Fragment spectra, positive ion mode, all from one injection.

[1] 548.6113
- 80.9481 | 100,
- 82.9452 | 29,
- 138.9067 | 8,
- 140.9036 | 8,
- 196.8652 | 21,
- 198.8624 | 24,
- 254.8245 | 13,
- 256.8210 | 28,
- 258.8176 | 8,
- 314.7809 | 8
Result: Likely inorganic or metal-containing ion. Retention 41 s.

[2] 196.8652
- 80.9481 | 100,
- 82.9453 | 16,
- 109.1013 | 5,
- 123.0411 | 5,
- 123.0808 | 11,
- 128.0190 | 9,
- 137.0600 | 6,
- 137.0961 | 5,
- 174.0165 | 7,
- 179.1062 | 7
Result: Unassigned. Retention 75 s.

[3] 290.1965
- 83.0858 | 6 [C6H11+],
- 201.1122 | 100 [C10H17O4+ (loss of C4H11NO)],
- 290.1966 | 28 [C14H28NO5+ precursor]
Result: Best ion formula, uncertain: C14H28NO5+. Retention 204 s.

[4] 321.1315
- 80.9482 | 8,
- 94.9518 | 7,
- 123.0418 | 7,
- 177.0889 | 19 [C9H14NaO2+],
- 209.0800 | 8,
- 219.0990 | 7 [C11H16NaO3+],
- 235.1309 | 44 [C12H20NaO3+ (loss of C3H2O3)],
- 265.1049 | 100 [C12H18NaO5+ (loss of C3H4O)],
- 277.1411 | 8 [C14H22NaO4+ (loss of CO2)],
- 305.1363 | 16
Result: Best ion formula, uncertain: C15H22NaO6+. Retention 275 s.

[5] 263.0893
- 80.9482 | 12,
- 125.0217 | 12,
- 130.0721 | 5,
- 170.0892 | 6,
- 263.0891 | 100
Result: Best ion formula, uncertain: C12H16NaO5+. Retention 379 s.

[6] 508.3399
- 76.0759 | 16 [C3H10NO+],
- 83.0857 | 6 [C6H11+],
- 95.0857 | 11 [C7H11+],
- 97.0648 | 10 [C6H9O+],
- 99.0439 | 8 [C5H7O2+],
- 109.1013 | 6 [C8H13+],
- 113.0598 | 7 [C6H9O2+],
- 123.0803 | 8,
- 353.3053 | 100 [C22H41O3+],
- 508.3375 | 14 [C25H51NO7P+ precursor]
Result: Ion C25H51NO7P+, likely [M+H]+ of C25H50NO7P; structure open. Class: Glycerophospholipids. Retention 637 s.
Ranked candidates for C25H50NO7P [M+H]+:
- 0.15 CCCCCCCCCC=CCCCCCCCC(=O)OCC(O)COP(=O)(O)OCCNC (in silico)
- 0.04 CCCCCCC1CC1CCCCCCCCCC(=O)OCC(O)COP(=O)(O)OCCNC (in silico)
- 0.81 none of these

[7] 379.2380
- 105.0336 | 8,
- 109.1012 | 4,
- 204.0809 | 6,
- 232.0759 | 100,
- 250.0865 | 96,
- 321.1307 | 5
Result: C24H27NO2, seen as [M+NH4]+; assigned to Octocrylene, CCCCC(CC)COC(=O)C(C#N)=C(c1ccccc1)c1ccccc1. Retention 662 s.

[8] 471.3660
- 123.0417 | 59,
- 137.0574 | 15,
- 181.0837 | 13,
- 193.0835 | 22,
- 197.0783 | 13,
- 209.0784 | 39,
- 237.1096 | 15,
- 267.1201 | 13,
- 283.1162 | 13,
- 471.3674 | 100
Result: No annotation. Retention 697 s.

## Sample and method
Source given for the study: Coral
Instrument: Q Exactive
Study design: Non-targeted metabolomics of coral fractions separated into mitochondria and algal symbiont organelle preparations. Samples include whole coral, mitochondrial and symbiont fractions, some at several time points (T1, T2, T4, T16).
Data set: Coral Organelles
MassIVE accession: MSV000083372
